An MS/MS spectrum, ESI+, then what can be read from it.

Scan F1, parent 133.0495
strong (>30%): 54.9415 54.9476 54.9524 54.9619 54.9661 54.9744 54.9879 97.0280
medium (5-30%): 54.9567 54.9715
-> Ion formula C5H9O4+; adduct and structure open. Some main peaks are unassigned, so the spectrum may be mixed. Elutes at 1.2 min.

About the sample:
Sample origin: Homo sapiens
Instrument: LTQ Orbitrap
Study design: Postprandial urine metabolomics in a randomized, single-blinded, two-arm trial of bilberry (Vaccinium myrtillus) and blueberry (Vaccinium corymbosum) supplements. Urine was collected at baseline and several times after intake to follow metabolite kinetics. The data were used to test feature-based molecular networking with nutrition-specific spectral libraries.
Material: urine
Method: positive ionization, DDA, LTQ Orbitrap
Treatment: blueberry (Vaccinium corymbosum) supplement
Time: 48 h
Data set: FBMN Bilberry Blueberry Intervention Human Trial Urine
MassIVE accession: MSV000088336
